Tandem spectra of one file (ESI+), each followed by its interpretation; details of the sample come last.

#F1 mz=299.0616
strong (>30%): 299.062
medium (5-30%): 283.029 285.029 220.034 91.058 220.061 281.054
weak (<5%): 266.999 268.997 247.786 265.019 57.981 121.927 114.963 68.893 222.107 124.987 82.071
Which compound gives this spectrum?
Reads as metal adduct ion. Confidence 0.52. Retention time: 1.2 min.

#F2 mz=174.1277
strong (>30%): 174.128 [precursor] 60.045
medium (5-30%): 132.081 [C9H10N+ (loss of C3H6)] 69.070 [C5H9+] 159.105 [C11H13N+•] 118.065 [C8H8N+ (loss of C4H8)] 145.089 [C10H11N+•]
weak (<5%): 88.022 146.096 [C10H12N+ (loss of C2H4)] 118.023 89.031 68.927
Annotation?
Ion formula C12H16N+; adduct and structure open. Confidence 0.99. Retention time: 1.3 min.

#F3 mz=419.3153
strong (>30%): 71.086 [C5H11+] 149.024 [C8H5O3+] 57.071 [C4H9+] 85.102 [C6H13+]
medium (5-30%): 224.243 224.267 303.330
weak (<5%): 50.005 285.315 239.120 150.979 175.045 120.066
What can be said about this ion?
Likely formula C26H42O4 ([M+H]+, ion C26H43O4+). Class: Benzene and substituted derivatives. Confidence 0.96. Retention time: 1.4 min.
Chance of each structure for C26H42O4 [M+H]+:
Diisononyl phthalate, CC(C)CCCCCCOC(=O)c1ccccc1C(=O)OCCCCCCC(C)C (0.30)
Bis(3,5,5-trimethylhexyl) phthalate, CC(CCOC(=O)c1ccccc1C(=O)OCCC(C)CC(C)(C)C)CC(C)(C)C (0.05)
bis(2,4-dimethylheptyl) benzene-1,2-dicarboxylate, CCCC(C)CC(C)COC(=O)c1ccccc1C(=O)OCC(C)CC(C)CCC (0.03)
not listed (0.62)

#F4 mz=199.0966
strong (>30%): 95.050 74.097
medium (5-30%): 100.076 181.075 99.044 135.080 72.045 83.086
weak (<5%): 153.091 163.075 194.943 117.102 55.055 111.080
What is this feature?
Likely formula C10H14O4 ([M+H]+, ion C10H15O4+). Retention time: 1.4 min.

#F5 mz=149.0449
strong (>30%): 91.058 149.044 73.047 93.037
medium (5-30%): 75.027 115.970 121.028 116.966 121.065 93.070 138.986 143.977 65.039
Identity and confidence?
No confident formula. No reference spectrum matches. Retention time: 1.5 min.

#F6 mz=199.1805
strong (>30%): 95.050 [C6H7O+] 74.097 [C4H12N+]
medium (5-30%): 100.076 [C5H10NO+ (loss of C6H13N)] 199.180 [precursor] 99.044 135.080 194.944 181.076 83.086 [C6H11+] 163.075 72.045 [C3H6NO+]
weak (<5%): 153.090 71.050 93.070 107.086
Which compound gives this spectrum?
Likely formula C11H22N2O ([M+H]+, ion C11H23N2O+). Class: Organic carbonic acids and derivatives. Confidence 0.90. Retention time: 1.5 min.
Chance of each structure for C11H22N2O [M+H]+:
3-cyclohexyl-1,1-diethylurea, CCN(CC)C(=O)NC1CCCCC1 (0.26)
not listed (0.74)

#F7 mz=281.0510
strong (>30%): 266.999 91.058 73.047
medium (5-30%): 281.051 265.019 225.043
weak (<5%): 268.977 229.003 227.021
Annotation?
Reads as siloxane background ion. Confidence 0.95. Retention time: 1.6 min.

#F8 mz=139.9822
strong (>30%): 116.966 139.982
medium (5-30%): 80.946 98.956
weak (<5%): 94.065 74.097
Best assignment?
Reads as inorganic or metal-containing ion. Confidence 0.80. Retention time: 1.6 min.

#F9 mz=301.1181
strong (>30%): 283.107 [C16H15N2O3+ (loss of H2O)]
medium (5-30%): 211.087 [C13H11N2O+ (loss of C3H6O3)] 239.081 [C14H11N2O2+ (loss of C2H6O2)] 185.071 [C11H9N2O+] 247.086 [C16H11N2O+ (loss of 3 H2O)] 265.097 [C16H13N2O2+ (loss of 2 H2O)] 235.086 [C15H11N2O+ (loss of CH6O3)]
weak (<5%): 213.066 [C12H9N2O2+ (loss of C4H8O2)] 301.118 [precursor] 222.079
What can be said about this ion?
Tentatively 3,4,5-trihydroxy-1-(9H-pyrido[3,4-b]indol-1-yl)pentan-1-one, O=C(CC(O)C(O)CO)c1nccc2c1[nH]c1ccccc12 (C16H16N2O4, [M+H]+). Class: Harmala alkaloids. Confidence 0.64. Retention time: 1.7 min.
Chance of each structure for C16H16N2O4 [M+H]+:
3,4,5-trihydroxy-1-(9H-pyrido[3,4-b]indol-1-yl)pentan-1-one, O=C(CC(O)C(O)CO)c1nccc2c1[nH]c1ccccc12 (0.64)
3,4,5-trihydroxy-2-(9H-pyrido[3,4-b]indol-1-yl)pentanal, O=CC(c1nccc2c1[nH]c1ccccc12)C(O)C(O)CO (0.03)
not listed (0.33)

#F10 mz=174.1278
strong (>30%): 174.128 [precursor]
medium (5-30%): 132.081 [C9H10N+ (loss of C3H6)] 86.097 [C5H12N+ (loss of C7H4)] 145.089 [C10H11N+•]
weak (<5%): 118.066 [C8H8N+ (loss of C4H8)] 60.045 159.104 [C11H13N+•] 144.080 158.097 [C11H12N+ (loss of CH4)] 57.070 [C4H9+] 106.065 [C7H8N+ (loss of C5H8)] 146.060
Best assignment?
[M+H]+ of C12H15N; probably 2,2,4-Trimethyl-1,2-dihydroquinoline, CC1=CC(C)(C)Nc2ccccc21 or a near isomer. Confidence 0.72. Retention time: 1.7 min.
Chance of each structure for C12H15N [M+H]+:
2,2,4-Trimethyl-1,2-dihydroquinoline, CC1=CC(C)(C)Nc2ccccc21 (0.47)
not listed (0.53)

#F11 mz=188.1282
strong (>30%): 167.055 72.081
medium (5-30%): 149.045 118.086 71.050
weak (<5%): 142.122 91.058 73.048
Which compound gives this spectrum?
Likely formula C9H17NO3 ([M+H]+, ion C9H18NO3+). Some main peaks are unassigned, so the spectrum may be mixed. Retention time: 1.7 min.

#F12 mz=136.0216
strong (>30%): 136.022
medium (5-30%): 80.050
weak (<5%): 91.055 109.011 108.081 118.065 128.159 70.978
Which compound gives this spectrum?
Ion formula C7H6NS+; adduct and structure open. Retention time: 1.8 min.

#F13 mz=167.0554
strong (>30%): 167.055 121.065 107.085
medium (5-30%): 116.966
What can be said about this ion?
Reads as inorganic or metal-containing ion. A better scan would help confirm this. Confidence 0.78. Retention time: 1.8 min.

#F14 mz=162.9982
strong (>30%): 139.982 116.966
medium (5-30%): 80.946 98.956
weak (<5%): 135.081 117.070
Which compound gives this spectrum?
Reads as inorganic or metal-containing ion. Confidence 0.80. Retention time: 1.8 min.

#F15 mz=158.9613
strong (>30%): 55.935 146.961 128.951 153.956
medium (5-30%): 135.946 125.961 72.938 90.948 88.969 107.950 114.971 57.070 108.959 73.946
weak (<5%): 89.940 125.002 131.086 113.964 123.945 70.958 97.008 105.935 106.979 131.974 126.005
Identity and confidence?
Reads as inorganic or metal-containing ion. Confidence 0.80. Retention time: 1.8 min.

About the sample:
Organisms in the study include: Botrytis cinerea, Bacillus subtilis
Mass spectrometer: Q Exactive HF
Preparation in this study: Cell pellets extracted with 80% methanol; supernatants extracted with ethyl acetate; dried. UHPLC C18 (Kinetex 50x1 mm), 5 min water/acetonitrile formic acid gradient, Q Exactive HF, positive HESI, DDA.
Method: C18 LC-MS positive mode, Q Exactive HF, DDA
Project: Botrytis-Bacillus - Interaction
Keywords: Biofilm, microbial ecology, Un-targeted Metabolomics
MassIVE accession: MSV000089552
